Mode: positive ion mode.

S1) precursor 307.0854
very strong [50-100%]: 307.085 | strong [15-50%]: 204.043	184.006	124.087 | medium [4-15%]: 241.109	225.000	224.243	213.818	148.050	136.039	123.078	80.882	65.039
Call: Likely Cc1cc(C)nc(NS(=O)(=O)c2ccc(NC=O)cc2)n1 (C13H14N4O3S, [M+H]+). Confidence 0.71. Elutes at 2.4 min.
Peaks:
  307.085 C13H15N4O3S+ precursor
  241.109 C13H13N4O+ loss of H2O2S
  204.043 C6H10N3O3S+
  184.006 C7H6NO3S+ (piece *S(=O)(=O)c1ccc(NC=O)cc1)
  148.050 C7H6N3O+
  136.039 C7H6NO2+
  124.087 C6H10N3+ (piece *Nc1nc(C)cc(C)n1)
  123.078 C6H9N3+•
  65.039 C5H5+
Ranked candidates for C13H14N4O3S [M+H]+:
  Cc1cc(C)nc(NS(=O)(=O)c2ccc(NC=O)cc2)n1: 0.71
  other: 0.29

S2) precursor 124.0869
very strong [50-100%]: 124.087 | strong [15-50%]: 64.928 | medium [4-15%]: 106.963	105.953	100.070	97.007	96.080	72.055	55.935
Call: The ion is C6H10N3+. This scan alone may not settle the call. Elutes at 2.7 min.

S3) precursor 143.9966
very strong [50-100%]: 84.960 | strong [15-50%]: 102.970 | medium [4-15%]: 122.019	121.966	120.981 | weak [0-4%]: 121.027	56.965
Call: Reads as inorganic or metal-containing ion. Confidence 0.80. Elutes at 2.1 min.

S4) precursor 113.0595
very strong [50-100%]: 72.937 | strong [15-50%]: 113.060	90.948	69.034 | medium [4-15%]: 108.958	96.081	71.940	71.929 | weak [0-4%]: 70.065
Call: The ion is C6H9O2+. This scan alone may not settle the call. Some main peaks are unassigned, so the spectrum may be mixed. Elutes at 2.5 min.

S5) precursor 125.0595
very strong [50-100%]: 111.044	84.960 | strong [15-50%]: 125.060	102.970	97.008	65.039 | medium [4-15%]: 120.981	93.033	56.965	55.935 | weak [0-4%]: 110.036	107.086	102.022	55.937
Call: The ion is C7H9O2+. This scan alone may not settle the call. Some main peaks are unassigned, so the spectrum may be mixed. Elutes at 2.4 min.

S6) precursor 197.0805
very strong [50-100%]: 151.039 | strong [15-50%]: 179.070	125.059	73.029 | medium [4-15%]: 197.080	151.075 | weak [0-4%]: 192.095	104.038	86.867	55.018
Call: [M+H]+ of C10H12O4; best candidate, uncertain: beta-Hydroxypropiovanillone, COc1cc(C(=O)CCO)ccc1O. Confidence 0.56. Elutes at 2.1 min.
Peaks:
  197.080 C10H13O4+ precursor
  179.070 C10H11O3+ loss of H2O
  151.075 C9H11O2+ loss of CH2O2
  151.039 C8H7O3+ loss of C2H6O
  125.059 C7H9O2+ loss of C3H4O2
  73.029 C3H5O2+
Ranked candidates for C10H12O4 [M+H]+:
  beta-Hydroxypropiovanillone, COc1cc(C(=O)CCO)ccc1O: 0.56
  3-hydroxy-1-(3-hydroxy-4-methoxyphenyl)propan-1-one, COc1ccc(C(=O)CCO)cc1O: 0.03
  other: 0.41

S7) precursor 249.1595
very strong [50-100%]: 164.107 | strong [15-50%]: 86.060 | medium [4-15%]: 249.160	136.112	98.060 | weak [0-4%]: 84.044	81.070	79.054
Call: C14H21N2O2+; most likely C14H20N2O2 as [M+H]+. No structure assigned. Confidence 0.84. Elutes at 2.6 min.
Peaks:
  249.160 C14H21N2O2+ precursor
  164.107 C10H14NO+ loss of C4H7NO
  136.112 C9H14N+
  98.060 C5H8NO+
  86.060 C4H8NO+

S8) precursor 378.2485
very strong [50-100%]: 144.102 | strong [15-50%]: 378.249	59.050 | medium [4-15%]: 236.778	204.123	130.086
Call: Best ion formula, uncertain: C19H32N5O3+. This scan alone may not settle the call. Confidence 0.56. Elutes at 2.7 min.
Peaks:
  378.249 C19H32N5O3+ precursor
  144.102 C7H14NO2+
  130.086 C6H12NO2+
  59.050 C3H7O+

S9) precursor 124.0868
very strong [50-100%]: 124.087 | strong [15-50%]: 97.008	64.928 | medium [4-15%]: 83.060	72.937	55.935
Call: The ion is C6H10N3+. This scan alone may not settle the call. Elutes at 2.3 min.

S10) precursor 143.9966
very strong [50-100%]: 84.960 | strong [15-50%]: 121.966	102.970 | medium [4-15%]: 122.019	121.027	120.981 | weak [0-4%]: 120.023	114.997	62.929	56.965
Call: Reads as inorganic or metal-containing ion. Confidence 0.80. Elutes at 2.5 min.

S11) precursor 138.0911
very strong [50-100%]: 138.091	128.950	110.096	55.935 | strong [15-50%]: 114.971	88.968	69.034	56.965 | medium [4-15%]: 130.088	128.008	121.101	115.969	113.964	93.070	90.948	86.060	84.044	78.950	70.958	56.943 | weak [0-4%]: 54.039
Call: The ion is C8H12NO+. Some main peaks are unassigned, so the spectrum may be mixed. Elutes at 2.3 min.

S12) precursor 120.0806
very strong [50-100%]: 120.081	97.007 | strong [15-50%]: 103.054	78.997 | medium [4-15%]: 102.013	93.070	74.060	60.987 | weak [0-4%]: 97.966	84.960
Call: The ion is C8H10N+. Elutes at 2.5 min.

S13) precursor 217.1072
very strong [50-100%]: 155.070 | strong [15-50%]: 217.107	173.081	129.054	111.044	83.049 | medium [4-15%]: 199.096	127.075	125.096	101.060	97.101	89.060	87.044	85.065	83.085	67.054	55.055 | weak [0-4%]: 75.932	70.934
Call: C10H17O5+; most likely C10H16O5 as [M+H]+. No structure assigned. Confidence 0.79. Elutes at 2.7 min.
Peaks:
  217.107 C10H17O5+ precursor
  199.096 C10H15O4+ loss of H2O
  173.081 C8H13O4+ loss of C2H4O
  155.070 C8H11O3+ loss of C2H6O2
  129.054 C6H9O3+ loss of C4H8O2
  127.075 C7H11O2+ loss of C3H6O3
  125.096 C8H13O+ loss of C2H4O4
  111.044 C6H7O2+
  101.060 C5H9O2+
  97.101 C7H13+
  89.060 C4H9O2+
  87.044 C4H7O2+
  85.065 C5H9O+
  83.085 C6H11+
  83.049 C5H7O+
  67.054 C5H7+
  55.055 C4H7+
Ranked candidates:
  Lactone G (AA-DEG), O=C1CCCCC(=O)OCCOCCO1 as [M+H]+: 0.30
  bis(2-hydroxyethyl) hexanedioate, O=C(CCCCC(=O)OCCO)OCCO as [M+H-H2O]+: 0.17
  other: 0.53

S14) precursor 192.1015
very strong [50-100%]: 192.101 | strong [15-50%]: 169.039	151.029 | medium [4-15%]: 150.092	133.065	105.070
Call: Best ion formula, uncertain: C11H14NO2+. Elutes at 2.1 min.

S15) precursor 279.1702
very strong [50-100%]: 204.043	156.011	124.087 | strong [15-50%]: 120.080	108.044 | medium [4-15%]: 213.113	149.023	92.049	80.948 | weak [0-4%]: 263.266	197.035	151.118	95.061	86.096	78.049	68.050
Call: C15H23N2O3+; most likely C15H22N2O3 as [M+H]+. No structure assigned. Some main peaks are unassigned, so the spectrum may be mixed. Elutes at 2.5 min.

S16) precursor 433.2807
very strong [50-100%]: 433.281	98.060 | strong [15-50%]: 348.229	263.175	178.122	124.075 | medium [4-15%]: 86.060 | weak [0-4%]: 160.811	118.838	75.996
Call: Likely O=C1CCCN1CCC(CC(CCN1CCCC1=O)N1CCCC1=O)N1CCCC1=O (C23H36N4O4, [M+H]+). Confidence 0.70. Elutes at 2.7 min.
Peaks:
  433.281 C23H37N4O4+ precursor
  263.175 C15H23N2O2+
  178.122 C11H16NO+
  124.075 C7H10NO+
  98.060 C5H8NO+ (piece *CN1CCCC1=O)
  86.060 C4H8NO+ (piece *N1CCCC1=O)
Ranked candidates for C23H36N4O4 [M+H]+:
  O=C1CCCN1CCC(CC(CCN1CCCC1=O)N1CCCC1=O)N1CCCC1=O: 0.70
  other: 0.30

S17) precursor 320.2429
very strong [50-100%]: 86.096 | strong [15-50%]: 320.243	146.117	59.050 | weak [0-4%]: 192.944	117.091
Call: Best ion formula, uncertain: C16H34NO5+. Another ion of the same compound would help confirm this. Confidence 0.65. Elutes at 2.5 min.
Peaks:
  320.243 C16H34NO5+ precursor
  146.117 C7H16NO2+
  86.096 C5H12N+
  59.050 C3H7O+

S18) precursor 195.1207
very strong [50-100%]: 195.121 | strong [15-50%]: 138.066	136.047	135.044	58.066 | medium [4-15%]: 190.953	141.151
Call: Best ion formula, uncertain: C11H16NO2+. What was isolated is the M+1 isotope of that ion. Elutes at 2.0 min.

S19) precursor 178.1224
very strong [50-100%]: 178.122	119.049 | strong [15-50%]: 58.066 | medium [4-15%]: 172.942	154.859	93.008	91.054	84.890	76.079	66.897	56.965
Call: C11H16NO+; most likely C11H15NO as [M+H]+. No structure assigned. This scan alone may not settle the call. Confidence 0.89. Elutes at 2.2 min.
Peaks:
  178.122 C11H16NO+ precursor
  119.049 C8H7O+ loss of C3H9N
  91.054 C7H7+ loss of C4H9NO
  58.066 C3H8N+

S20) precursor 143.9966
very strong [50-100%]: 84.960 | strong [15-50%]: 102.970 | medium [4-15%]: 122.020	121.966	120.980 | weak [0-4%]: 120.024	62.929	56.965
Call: Reads as inorganic or metal-containing ion. Confidence 0.80. Elutes at 1.7 min.

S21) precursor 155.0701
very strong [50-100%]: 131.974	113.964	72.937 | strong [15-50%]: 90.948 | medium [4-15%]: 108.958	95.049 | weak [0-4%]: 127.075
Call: The ion is C8H11O3+. Possibly formed in the source. Some main peaks are unassigned, so the spectrum may be mixed. Elutes at 2.7 min.

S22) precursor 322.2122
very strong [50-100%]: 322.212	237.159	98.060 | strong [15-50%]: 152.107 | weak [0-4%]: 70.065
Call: C17H28N3O3+; most likely C17H27N3O3 as [M+H]+. No structure assigned. Confidence 0.73. Elutes at 2.5 min.
Peaks:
  322.212 C17H28N3O3+ precursor
  237.159 C13H21N2O2+ loss of C4H7NO
  152.107 C9H14NO+
  98.060 C5H8NO+
  70.065 C4H8N+

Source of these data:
Source given for the study: environmental samples
Instrument: Q Exactive
Method: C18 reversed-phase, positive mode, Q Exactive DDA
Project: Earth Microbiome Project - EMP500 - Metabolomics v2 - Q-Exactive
